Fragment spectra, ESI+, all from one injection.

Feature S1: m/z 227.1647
1) MZ = 227.1628 y = 83 assignment = C13H23O3+ (precursor)
2) MZ = 210.1565 y = 19
3) MZ = 209.1551 y = 100 assignment = C13H21O2+ loss of H2O
4) MZ = 209.1059 y = 12
5) MZ = 191.1416 y = 27 assignment = C13H19O+ loss of 2 H2O
6) MZ = 169.1213 y = 31 assignment = C10H17O2+ loss of C3H6O
7) MZ = 151.1138 y = 30
8) MZ = 127.1122 y = 61 assignment = C8H15O+ loss of C5H8O2
9) MZ = 119.0872 y = 16 assignment = C9H11+ loss of C4H12O3
10) MZ = 109.0969 y = 24
ID: Ion C13H23O3+, likely [M+H]+ of C13H22O3; structure open. Estimated probability 0.90. It comes off at 2.9 min.

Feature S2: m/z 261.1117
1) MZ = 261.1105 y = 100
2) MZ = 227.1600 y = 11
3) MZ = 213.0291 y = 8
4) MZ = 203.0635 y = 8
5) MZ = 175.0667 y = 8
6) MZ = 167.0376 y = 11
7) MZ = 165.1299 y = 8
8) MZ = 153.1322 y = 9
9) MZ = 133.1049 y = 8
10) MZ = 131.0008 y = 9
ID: Ion formula probably C13H18NaO4+. Another ion of the same compound would help confirm this. It comes off at 3.1 min.

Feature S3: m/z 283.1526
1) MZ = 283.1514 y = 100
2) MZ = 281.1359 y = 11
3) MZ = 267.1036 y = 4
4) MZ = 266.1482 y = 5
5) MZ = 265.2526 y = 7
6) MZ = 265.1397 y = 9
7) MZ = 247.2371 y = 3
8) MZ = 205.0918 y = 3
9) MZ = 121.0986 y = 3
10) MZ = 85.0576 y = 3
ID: Ion formula probably C15H23O5+. A better scan would help confirm this. It comes off at 2.5 min.

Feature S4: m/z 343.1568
1) MZ = 341.1757 y = 9
2) MZ = 323.1826 y = 7
3) MZ = 305.1476 y = 5
4) MZ = 266.0869 y = 5
5) MZ = 249.1027 y = 6
6) MZ = 201.0868 y = 5
7) MZ = 181.0481 y = 20 assignment = C9H9O4+ loss of C11H14O
8) MZ = 163.0758 y = 100 assignment = C10H11O2+ loss of C10H12O3
9) MZ = 161.0628 y = 6
10) MZ = 105.0329 y = 20 assignment = C7H5O+
ID: Tentatively Di(propylene glycol) dibenzoate, CC(COCC(C)OC(=O)c1ccccc1)OC(=O)c1ccccc1 (C20H22O5, [M+H]+). A better scan would help confirm this. Estimated probability 0.58. It comes off at 2.7 min.
Ranked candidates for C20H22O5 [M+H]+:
- Di(propylene glycol) dibenzoate, CC(COCC(C)OC(=O)c1ccccc1)OC(=O)c1ccccc1 (58%)
- 2-(2-benzoyloxypropoxy)propyl benzoate, CC(COC(=O)c1ccccc1)OCC(C)OC(=O)c1ccccc1 (3%)
- none of these (39%)

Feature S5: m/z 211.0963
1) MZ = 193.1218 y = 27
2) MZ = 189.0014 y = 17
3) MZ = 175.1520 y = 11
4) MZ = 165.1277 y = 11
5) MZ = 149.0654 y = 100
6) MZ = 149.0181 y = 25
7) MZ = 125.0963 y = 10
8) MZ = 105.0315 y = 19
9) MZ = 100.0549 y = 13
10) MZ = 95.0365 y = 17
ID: Composition C11H15O4+; not identified further. A better scan would help confirm this. Much of the strong signal is not assigned to this ion. It comes off at 2.7 min.

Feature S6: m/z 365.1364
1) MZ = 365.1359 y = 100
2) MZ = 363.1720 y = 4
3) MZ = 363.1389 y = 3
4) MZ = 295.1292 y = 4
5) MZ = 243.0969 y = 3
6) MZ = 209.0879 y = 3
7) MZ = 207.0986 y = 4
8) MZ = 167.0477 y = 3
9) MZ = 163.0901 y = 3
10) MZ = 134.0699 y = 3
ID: Ion formula probably C20H22NaO5+. Another ion of the same compound would help confirm this. It comes off at 3.1 min.

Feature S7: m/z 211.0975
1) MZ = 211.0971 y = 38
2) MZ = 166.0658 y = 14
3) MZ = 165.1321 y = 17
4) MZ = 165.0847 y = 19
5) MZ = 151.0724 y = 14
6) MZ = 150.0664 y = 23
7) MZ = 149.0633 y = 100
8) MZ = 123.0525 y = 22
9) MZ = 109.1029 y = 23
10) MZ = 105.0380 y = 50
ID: Composition C11H15O4+; not identified further. A better scan would help confirm this. Much of the strong signal is not assigned to this ion. It comes off at 2.6 min.

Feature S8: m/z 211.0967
1) MZ = 193.0843 y = 24 assignment = C11H13O3+ loss of H2O
2) MZ = 183.1445 y = 14
3) MZ = 181.0876 y = 14 assignment = C10H13O3+ loss of CH2O
4) MZ = 161.0428 y = 14
5) MZ = 151.0763 y = 13 assignment = C9H11O2+ loss of C2H4O2
6) MZ = 150.0665 y = 19
7) MZ = 149.0600 y = 100 assignment = C9H9O2+ loss of C2H6O2
8) MZ = 148.9828 y = 16
9) MZ = 105.0347 y = 68 assignment = C7H5O+ loss of C4H10O3
10) MZ = 105.0154 y = 18
ID: Ion formula probably C11H15O4+. Estimated probability 0.67. It comes off at 2.5 min.
Ranked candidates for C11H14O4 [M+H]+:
- 2-(2-Hydroxyethoxy)ethyl benzoate, O=C(OCCOCCO)c1ccccc1 (45%)
- none of these (55%)

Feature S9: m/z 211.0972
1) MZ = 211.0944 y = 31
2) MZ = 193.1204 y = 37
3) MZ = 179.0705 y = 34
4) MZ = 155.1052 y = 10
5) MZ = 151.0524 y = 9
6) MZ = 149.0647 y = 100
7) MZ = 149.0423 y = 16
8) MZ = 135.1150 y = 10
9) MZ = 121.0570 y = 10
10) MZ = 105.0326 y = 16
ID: Composition C11H15O4+; not identified further. A better scan would help confirm this. Much of the strong signal is not assigned to this ion. It comes off at 2.6 min.

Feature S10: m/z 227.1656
1) MZ = 209.1552 y = 100 assignment = C13H21O2+ loss of H2O
2) MZ = 209.1156 y = 15
3) MZ = 191.1376 y = 8
4) MZ = 191.1057 y = 14
5) MZ = 167.1351 y = 11
6) MZ = 165.0587 y = 8
7) MZ = 151.1145 y = 11
8) MZ = 123.0847 y = 19
9) MZ = 99.0811 y = 7 assignment = C6H11O+ loss of C7H12O2
10) MZ = 98.0621 y = 8
ID: Ion formula probably C13H23O3+. A better scan would help confirm this. Estimated probability 0.88. It comes off at 2.8 min.

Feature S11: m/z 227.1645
1) MZ = 227.1623 y = 92 assignment = C13H23O3+ (precursor)
2) MZ = 210.1568 y = 12
3) MZ = 209.1540 y = 100 assignment = C13H21O2+ loss of H2O
4) MZ = 191.1440 y = 24 assignment = C13H19O+ loss of 2 H2O
5) MZ = 173.1306 y = 11
6) MZ = 169.1259 y = 10
7) MZ = 151.1118 y = 25 assignment = C10H15O+ loss of C3H8O2
8) MZ = 127.1120 y = 64 assignment = C8H15O+ loss of C5H8O2
9) MZ = 127.0748 y = 12 assignment = C7H11O2+ loss of C6H12O
10) MZ = 109.1013 y = 46 assignment = C8H13+ loss of C5H10O3
ID: Ion C13H23O3+, likely [M+H]+ of C13H22O3; structure open. Estimated probability 0.86. It comes off at 2.9 min.
Ranked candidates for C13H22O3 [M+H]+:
- 6,6-dimethyl-2,5,10-undecanetrione, CC(=O)CCCC(C)(C)C(=O)CCC(C)=O (19%)
- none of these (81%)

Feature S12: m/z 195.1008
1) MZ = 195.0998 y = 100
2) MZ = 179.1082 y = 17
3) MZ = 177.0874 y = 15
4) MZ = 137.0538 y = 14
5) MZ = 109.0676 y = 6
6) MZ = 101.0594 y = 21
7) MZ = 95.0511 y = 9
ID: Ion formula probably C11H15O3+. It comes off at 2.5 min.

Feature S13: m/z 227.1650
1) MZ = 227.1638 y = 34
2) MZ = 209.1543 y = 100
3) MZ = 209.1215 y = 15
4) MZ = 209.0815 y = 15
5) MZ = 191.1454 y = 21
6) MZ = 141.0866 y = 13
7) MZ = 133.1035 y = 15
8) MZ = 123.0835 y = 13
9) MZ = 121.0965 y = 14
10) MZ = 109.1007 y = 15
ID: Ion formula probably C13H23O3+. It comes off at 2.7 min.

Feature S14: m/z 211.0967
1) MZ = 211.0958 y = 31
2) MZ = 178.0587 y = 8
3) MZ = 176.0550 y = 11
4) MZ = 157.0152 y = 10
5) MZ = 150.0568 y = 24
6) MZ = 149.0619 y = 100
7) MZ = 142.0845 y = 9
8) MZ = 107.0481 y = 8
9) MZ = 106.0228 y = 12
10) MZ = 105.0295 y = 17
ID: Composition C11H15O4+; not identified further. A better scan would help confirm this. Much of the strong signal is not assigned to this ion. It comes off at 3.1 min.

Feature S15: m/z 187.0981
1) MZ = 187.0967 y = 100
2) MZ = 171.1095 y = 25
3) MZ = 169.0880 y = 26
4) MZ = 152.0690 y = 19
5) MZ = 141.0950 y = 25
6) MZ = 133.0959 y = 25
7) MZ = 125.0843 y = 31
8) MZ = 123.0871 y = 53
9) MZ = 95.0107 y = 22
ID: Ion formula probably C9H15O4+. A better scan would help confirm this. It comes off at 2.4 min.

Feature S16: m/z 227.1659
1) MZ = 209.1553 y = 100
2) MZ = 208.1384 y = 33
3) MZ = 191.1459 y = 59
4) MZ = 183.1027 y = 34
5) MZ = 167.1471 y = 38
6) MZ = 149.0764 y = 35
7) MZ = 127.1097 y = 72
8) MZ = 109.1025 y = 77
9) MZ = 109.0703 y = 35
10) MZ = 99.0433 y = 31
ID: Mass differences fit H2O to 209.1553, 2 H2O to 191.1459, C2H4O2 to 167.1471. Fragments with one fitting formula: 109.1025 C8H13+. No confident formula. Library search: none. It comes off at 3.1 min.

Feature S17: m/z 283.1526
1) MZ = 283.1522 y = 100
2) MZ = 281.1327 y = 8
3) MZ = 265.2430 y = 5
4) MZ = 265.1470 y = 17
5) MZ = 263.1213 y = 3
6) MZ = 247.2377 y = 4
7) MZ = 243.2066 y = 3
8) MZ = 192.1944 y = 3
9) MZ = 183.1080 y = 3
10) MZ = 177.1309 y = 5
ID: Ion formula probably C15H23O5+. A better scan would help confirm this. It comes off at 2.5 min.

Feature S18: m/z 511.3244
1) MZ = 509.2466 y = 8
2) MZ = 336.9920 y = 8
3) MZ = 319.1091 y = 10
4) MZ = 313.0723 y = 8
5) MZ = 305.1438 y = 10
6) MZ = 268.1457 y = 14
7) MZ = 267.1605 y = 100 assignment = C15H23O4+
8) MZ = 181.0535 y = 26
9) MZ = 179.0708 y = 14 assignment = C10H11O3+
10) MZ = 167.0336 y = 21 assignment = C8H7O4+
ID: Composition C26H48NaO8+; not identified further. A better scan would help confirm this. Estimated probability 0.93. It comes off at 3.0 min.

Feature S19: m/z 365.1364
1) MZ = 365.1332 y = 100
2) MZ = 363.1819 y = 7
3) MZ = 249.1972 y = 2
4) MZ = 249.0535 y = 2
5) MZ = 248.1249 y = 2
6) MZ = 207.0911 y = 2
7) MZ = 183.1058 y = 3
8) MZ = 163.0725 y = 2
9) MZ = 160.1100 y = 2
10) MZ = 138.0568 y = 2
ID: Ion formula probably C20H22NaO5+. Another ion of the same compound would help confirm this. It comes off at 3.1 min.

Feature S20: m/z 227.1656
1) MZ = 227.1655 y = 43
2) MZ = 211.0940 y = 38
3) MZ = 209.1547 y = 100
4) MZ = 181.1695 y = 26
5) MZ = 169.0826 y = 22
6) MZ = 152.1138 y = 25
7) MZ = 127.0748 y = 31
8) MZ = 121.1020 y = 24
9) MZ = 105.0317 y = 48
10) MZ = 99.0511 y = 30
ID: Ion formula probably C13H23O3+. A better scan would help confirm this. Much of the strong signal is not assigned to this ion. It comes off at 2.8 min.

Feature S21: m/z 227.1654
1) MZ = 227.1677 y = 24
2) MZ = 210.1580 y = 28
3) MZ = 209.1527 y = 100 assignment = C13H21O2+ loss of H2O
4) MZ = 209.0769 y = 13
5) MZ = 191.1440 y = 19 assignment = C13H19O+ loss of 2 H2O
6) MZ = 165.0554 y = 13
7) MZ = 149.1331 y = 11 assignment = C11H17+ loss of C2H6O3
8) MZ = 123.0702 y = 10
9) MZ = 109.1038 y = 10
10) MZ = 105.0635 y = 12
ID: Ion C13H23O3+, likely [M+H]+ of C13H22O3; structure open. A better scan would help confirm this. Estimated probability 0.91. It comes off at 2.8 min.
Ranked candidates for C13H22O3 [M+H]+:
- 6,6-dimethyl-2,5,10-undecanetrione, CC(=O)CCCC(C)(C)C(=O)CCC(C)=O (22%)
- none of these (78%)

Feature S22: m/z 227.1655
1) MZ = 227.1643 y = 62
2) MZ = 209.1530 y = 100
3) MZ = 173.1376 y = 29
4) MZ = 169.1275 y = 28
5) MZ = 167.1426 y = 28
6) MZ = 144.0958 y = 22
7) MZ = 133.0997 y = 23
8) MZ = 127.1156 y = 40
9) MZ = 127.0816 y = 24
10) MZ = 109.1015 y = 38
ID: Composition C13H23O3+; not identified further. A better scan would help confirm this. It comes off at 3.0 min.

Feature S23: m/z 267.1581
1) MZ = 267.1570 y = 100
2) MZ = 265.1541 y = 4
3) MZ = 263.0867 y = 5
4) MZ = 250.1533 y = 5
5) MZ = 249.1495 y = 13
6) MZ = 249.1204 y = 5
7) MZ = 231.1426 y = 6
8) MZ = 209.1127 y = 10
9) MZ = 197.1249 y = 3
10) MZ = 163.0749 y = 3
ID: Composition C15H23O4+; not identified further. It comes off at 3.1 min.

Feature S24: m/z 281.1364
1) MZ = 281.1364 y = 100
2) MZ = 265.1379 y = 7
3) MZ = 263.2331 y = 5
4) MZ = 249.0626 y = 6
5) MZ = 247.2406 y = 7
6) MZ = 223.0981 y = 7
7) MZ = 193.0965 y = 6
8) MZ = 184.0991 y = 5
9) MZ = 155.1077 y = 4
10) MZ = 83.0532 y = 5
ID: Ion formula probably C13H22NaO5+. Another ion of the same compound would help confirm this. It comes off at 2.6 min.

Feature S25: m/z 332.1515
1) MZ = 315.1503 y = 10
2) MZ = 315.0898 y = 9
3) MZ = 315.0216 y = 8
4) MZ = 303.9738 y = 8
5) MZ = 181.0566 y = 8
6) MZ = 150.0448 y = 15
7) MZ = 149.0594 y = 100 assignment = C9H9O2+ loss of C9H13NO3
8) MZ = 149.0204 y = 11
9) MZ = 109.0053 y = 8
10) MZ = 105.0322 y = 20 assignment = C7H5O+
ID: Composition C18H22NO5+; not identified further. A better scan would help confirm this. Estimated probability 0.94. It comes off at 2.5 min.
Ranked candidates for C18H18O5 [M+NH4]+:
- Diethylene glycol dibenzoate, O=C(OCCOCCOC(=O)c1ccccc1)c1ccccc1 (30%)
- none of these (70%)

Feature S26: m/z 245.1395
1) MZ = 245.1375 y = 100 assignment = C12H21O5+ (precursor)
2) MZ = 227.1266 y = 9 assignment = C12H19O4+ loss of H2O
3) MZ = 227.0970 y = 4
4) MZ = 201.1254 y = 4
5) MZ = 189.1107 y = 33 assignment = C9H17O4+ loss of C3H4O
6) MZ = 183.1007 y = 4 assignment = C10H15O3+ loss of C2H6O2
7) MZ = 171.1069 y = 8
8) MZ = 135.0817 y = 4 assignment = C9H11O+ loss of C3H10O4
9) MZ = 125.0940 y = 7
10) MZ = 97.1003 y = 11 assignment = C7H13+ loss of C5H8O5
ID: Composition C12H21O5+; not identified further. A better scan would help confirm this. Estimated probability 0.94. It comes off at 2.9 min.

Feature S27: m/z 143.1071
1) MZ = 143.1075 y = 61 assignment = C8H15O2+ (precursor)
2) MZ = 127.0175 y = 3
3) MZ = 126.1005 y = 16
4) MZ = 125.0957 y = 100 assignment = C8H13O+ loss of H2O
5) MZ = 125.0654 y = 12
6) MZ = 107.0812 y = 11
7) MZ = 98.1040 y = 4
8) MZ = 97.0997 y = 34 assignment = C7H13+ loss of CH2O2
9) MZ = 92.0552 y = 6
10) MZ = 83.0859 y = 10 assignment = C6H11+ loss of C2H4O2
ID: Ion C8H15O2+, likely [M+H]+ of C8H14O2; structure open. A better scan would help confirm this. Estimated probability 0.92. It comes off at 2.7 min.
Ranked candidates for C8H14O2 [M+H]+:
- gamma-Octanolactone, CCCCC1CCC(=O)O1 (9%)
- 3,6-Octanedione, CCC(=O)CCC(=O)CC (4%)
- 6-methylheptane-2,5-dione, CC(=O)CCC(=O)C(C)C (3%)
- 3-methylheptane-2,6-dione, CC(=O)CCC(C)C(C)=O (3%)
- 2,5-Octanedione, CCCC(=O)CCC(C)=O (3%)
- none of these (78%)

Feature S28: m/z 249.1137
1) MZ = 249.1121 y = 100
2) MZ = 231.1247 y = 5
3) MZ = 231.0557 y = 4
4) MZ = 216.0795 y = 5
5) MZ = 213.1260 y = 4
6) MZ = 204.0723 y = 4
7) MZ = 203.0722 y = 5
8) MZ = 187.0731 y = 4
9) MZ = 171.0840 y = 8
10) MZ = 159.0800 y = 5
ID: Ion formula probably C14H17O4+. A better scan would help confirm this. It comes off at 2.7 min.

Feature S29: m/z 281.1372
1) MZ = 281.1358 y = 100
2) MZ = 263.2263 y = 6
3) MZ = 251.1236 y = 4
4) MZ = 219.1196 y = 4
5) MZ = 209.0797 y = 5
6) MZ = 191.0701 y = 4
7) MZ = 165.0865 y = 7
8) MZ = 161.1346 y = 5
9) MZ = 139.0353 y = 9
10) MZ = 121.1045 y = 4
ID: No confident formula. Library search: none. It comes off at 2.8 min.

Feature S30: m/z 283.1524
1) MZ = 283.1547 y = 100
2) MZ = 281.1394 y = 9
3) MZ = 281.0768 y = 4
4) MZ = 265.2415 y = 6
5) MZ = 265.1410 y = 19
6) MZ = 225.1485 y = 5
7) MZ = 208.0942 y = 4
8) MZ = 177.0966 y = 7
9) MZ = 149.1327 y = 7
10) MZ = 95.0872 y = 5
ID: Ion formula probably C15H23O5+. A better scan would help confirm this. It comes off at 2.6 min.

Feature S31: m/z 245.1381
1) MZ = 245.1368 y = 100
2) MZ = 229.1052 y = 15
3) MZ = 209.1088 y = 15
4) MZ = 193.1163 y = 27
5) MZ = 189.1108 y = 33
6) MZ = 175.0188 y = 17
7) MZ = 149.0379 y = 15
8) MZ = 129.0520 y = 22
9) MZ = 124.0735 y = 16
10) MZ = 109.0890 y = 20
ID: Composition C12H21O5+; not identified further. A better scan would help confirm this. Much of the strong signal is not assigned to this ion. It comes off at 2.9 min.

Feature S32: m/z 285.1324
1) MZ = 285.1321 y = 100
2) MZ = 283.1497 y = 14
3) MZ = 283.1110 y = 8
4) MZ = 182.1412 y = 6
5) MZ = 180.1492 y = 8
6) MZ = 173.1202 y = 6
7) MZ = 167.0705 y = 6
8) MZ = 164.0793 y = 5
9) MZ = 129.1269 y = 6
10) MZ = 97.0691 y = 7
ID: Ion formula probably C12H22NaO6+. Another ion of the same compound would help confirm this. It comes off at 3.0 min.

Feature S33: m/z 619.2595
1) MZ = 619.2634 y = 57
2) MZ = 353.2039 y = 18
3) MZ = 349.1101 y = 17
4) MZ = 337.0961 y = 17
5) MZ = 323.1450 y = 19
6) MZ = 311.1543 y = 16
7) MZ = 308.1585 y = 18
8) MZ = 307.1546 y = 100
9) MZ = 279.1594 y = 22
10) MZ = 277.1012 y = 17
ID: Ion formula probably C30H43N4O6S2+. Estimated probability 0.58. It comes off at 2.8 min.
Ranked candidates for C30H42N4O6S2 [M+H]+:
- CC(C(=O)NCCN1CCOCC1)C1CCC2(C)Cc3sc(NC(=O)CS(=O)(=O)c4ccccc4)nc3C(C)C2C1O (24%)
- none of these (76%)

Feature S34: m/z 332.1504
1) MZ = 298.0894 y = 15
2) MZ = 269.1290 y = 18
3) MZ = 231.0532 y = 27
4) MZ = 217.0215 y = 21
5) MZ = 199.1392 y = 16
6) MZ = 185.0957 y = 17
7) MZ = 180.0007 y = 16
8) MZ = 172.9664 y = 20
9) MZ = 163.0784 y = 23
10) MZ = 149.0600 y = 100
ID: Composition C18H22NO5+; not identified further. A better scan would help confirm this. Much of the strong signal is not assigned to this ion. It comes off at 2.5 min.

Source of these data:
Sample origin: Homo sapiens
Mass spectrometer: maXis
Clinical group: deceased
Extract: 80% methanol
Method: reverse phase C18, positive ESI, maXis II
Treatment: decomposition of donor body outdoors
Material: skin swab
Study: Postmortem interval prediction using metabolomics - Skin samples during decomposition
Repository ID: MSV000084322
